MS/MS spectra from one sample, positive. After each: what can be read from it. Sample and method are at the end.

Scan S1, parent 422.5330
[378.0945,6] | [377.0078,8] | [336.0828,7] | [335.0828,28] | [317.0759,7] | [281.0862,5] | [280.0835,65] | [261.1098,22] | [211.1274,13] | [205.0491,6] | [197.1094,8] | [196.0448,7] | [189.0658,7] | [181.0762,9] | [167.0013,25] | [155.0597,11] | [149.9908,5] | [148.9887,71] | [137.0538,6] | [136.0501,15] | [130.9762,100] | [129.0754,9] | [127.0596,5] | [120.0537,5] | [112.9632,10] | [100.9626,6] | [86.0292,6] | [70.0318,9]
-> Reads as inorganic or metal-containing ion. This scan alone may not settle the call. Estimated probability 0.78. RT 1.7 min.

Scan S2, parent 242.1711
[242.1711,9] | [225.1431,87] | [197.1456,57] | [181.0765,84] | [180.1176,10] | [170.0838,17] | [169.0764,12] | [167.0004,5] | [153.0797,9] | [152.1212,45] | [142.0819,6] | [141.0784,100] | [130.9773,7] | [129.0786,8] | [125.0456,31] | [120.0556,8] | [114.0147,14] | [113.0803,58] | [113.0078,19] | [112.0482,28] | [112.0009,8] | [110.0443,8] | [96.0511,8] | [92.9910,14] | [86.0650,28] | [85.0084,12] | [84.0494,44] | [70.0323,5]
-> Mass differences fit NH3 to 225.1431. RT 0.5 min.

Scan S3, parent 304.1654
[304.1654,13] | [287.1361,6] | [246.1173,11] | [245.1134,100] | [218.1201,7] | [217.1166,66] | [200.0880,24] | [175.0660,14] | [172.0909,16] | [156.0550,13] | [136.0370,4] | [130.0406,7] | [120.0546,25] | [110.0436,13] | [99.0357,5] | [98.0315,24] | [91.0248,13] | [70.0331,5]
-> Likely magnesium adduct ion: MgC14H29O3Cl+. Estimated probability 0.91. RT 1.0 min.

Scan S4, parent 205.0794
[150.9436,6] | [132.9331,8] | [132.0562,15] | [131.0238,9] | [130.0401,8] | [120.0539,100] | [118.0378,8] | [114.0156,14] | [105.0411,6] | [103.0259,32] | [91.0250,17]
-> Mass differences fit C3H9NO2 to 114.0156. RT 1.3 min.

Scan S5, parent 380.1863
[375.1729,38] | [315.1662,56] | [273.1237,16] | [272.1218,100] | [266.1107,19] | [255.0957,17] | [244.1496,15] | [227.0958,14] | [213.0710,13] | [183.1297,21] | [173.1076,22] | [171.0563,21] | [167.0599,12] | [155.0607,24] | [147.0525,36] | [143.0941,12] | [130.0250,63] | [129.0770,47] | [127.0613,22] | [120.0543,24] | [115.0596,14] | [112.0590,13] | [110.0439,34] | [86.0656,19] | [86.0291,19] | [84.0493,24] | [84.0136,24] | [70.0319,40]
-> Fragments with one fitting formula: 173.1076 C11H13N2+, 155.0607 C10H7N2+. RT 2.4 min.

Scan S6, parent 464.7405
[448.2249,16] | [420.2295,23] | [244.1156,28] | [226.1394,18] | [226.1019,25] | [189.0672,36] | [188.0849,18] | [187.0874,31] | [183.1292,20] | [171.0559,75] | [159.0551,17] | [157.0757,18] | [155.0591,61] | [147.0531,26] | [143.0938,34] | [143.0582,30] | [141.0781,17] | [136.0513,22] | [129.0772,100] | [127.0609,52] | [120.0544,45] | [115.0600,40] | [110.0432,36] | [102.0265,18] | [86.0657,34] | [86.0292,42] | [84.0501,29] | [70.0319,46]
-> Fragments with one fitting formula: 157.0757 C10H9N2+. RT 2.5 min.

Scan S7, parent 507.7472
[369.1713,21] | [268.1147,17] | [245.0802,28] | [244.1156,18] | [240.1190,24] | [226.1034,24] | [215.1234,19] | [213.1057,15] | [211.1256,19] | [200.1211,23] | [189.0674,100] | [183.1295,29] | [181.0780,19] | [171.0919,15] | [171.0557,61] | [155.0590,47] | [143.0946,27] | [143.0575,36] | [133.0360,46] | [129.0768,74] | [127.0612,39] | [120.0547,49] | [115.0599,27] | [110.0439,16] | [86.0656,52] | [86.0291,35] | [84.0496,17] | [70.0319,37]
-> Fragments with one fitting formula: 171.0919 C11H11N2+. RT 2.7 min.

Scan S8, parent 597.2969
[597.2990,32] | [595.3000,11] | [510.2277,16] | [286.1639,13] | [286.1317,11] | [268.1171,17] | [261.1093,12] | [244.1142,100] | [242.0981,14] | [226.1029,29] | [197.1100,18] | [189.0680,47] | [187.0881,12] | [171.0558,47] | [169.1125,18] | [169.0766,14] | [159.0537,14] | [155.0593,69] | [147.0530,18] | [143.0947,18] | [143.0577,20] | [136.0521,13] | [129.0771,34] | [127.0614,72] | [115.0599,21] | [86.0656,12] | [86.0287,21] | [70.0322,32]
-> Fragments with one fitting formula: 169.0766 C11H9N2+. RT 2.4 min.

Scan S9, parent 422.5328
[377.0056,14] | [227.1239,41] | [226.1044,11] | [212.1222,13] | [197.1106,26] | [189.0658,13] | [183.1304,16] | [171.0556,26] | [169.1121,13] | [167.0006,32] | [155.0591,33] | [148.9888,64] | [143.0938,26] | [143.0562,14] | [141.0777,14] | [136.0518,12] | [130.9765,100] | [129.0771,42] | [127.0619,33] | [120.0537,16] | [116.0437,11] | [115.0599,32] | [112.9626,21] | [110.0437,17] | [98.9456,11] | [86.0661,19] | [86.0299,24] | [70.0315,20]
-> Reads as inorganic or metal-containing ion. This scan alone may not settle the call. Estimated probability 0.78. RT 2.2 min.

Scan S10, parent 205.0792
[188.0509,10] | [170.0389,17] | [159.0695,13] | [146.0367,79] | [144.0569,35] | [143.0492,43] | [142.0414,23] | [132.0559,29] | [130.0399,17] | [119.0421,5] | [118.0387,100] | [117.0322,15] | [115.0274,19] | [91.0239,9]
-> Unknown. RT 0.8 min.

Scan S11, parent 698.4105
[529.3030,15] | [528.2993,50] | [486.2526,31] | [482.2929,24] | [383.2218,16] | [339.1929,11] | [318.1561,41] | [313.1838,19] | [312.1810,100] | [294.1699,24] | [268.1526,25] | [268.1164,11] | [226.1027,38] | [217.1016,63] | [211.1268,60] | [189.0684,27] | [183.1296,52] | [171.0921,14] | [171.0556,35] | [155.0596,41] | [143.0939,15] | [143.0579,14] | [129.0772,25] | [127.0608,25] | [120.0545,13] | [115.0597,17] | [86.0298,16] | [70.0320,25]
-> Fragments with one fitting formula: 171.0921 C11H11N2+. RT 2.7 min.

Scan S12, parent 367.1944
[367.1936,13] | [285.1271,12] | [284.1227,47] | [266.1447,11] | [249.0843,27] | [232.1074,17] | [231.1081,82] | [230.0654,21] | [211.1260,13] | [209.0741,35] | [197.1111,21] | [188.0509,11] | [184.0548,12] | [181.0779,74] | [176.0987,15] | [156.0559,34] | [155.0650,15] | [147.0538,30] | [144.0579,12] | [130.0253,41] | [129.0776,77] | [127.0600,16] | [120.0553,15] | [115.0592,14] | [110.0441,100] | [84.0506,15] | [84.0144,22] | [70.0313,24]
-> Fragments with one fitting formula: 156.0559 C9H6N3+. RT 1.1 min.

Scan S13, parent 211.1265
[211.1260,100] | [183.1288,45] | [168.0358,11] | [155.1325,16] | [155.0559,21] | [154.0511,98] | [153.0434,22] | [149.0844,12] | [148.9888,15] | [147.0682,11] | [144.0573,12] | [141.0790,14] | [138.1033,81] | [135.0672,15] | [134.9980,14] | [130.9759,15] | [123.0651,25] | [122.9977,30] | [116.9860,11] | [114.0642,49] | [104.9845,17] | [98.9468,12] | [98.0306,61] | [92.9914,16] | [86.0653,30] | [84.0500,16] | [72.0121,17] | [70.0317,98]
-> Unknown. RT 0.9 min.

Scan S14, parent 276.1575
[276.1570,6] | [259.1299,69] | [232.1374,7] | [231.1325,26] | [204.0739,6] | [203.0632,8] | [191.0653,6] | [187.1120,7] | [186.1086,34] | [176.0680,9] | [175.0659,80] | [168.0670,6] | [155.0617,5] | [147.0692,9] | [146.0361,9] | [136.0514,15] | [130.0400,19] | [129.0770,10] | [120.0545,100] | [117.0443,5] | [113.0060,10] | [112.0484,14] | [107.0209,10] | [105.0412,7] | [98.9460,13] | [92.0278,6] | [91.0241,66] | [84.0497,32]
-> Mass differences fit NH3 to 259.1299. RT 0.6 min.

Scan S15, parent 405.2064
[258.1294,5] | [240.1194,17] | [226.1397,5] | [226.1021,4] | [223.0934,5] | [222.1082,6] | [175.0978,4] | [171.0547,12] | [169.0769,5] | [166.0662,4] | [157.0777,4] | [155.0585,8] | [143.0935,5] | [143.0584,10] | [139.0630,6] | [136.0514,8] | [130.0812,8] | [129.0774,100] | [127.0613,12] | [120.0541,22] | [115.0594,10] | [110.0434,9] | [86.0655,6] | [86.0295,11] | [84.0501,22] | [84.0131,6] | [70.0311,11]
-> Likely magnesium adduct ion: MgC14H34N2O8Na+. Estimated probability 0.58. RT 2.3 min.

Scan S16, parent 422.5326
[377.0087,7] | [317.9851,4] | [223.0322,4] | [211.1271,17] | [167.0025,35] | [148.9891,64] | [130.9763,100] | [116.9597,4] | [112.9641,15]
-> Reads as inorganic or metal-containing ion. Estimated probability 0.80. RT 0.1 min.

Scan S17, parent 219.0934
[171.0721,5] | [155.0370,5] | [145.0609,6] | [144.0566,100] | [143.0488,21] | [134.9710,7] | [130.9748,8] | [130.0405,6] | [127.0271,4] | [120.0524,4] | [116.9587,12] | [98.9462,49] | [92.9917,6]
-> Reads as inorganic or metal-containing ion. This scan alone may not settle the call. Estimated probability 0.78. RT 1.6 min.

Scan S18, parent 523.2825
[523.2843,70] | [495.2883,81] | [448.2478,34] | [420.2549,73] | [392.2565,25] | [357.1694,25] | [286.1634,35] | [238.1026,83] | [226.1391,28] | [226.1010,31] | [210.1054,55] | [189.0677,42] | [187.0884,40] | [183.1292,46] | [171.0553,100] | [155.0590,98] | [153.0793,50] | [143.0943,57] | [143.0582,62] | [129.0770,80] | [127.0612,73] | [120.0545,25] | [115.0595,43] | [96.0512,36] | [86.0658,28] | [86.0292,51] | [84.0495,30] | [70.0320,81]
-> Unknown. RT 2.4 min.

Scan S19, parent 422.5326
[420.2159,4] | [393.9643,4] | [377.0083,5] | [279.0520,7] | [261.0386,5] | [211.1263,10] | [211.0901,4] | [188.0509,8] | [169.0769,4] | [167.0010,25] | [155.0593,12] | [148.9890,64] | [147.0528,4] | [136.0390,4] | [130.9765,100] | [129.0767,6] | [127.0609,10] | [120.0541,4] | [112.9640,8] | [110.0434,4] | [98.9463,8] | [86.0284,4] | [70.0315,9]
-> Reads as inorganic or metal-containing ion. Estimated probability 0.80. RT 0.9 min.

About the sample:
Species: Micrococcus sp.
Instrument: impact HD
Medium: TSB
Extract: SPE HLB, 100% MeOH elution
Material: culture extract of skin isolate
Setting: human skin isolate
Project: Human Skin Microbiome Isolates
Tags: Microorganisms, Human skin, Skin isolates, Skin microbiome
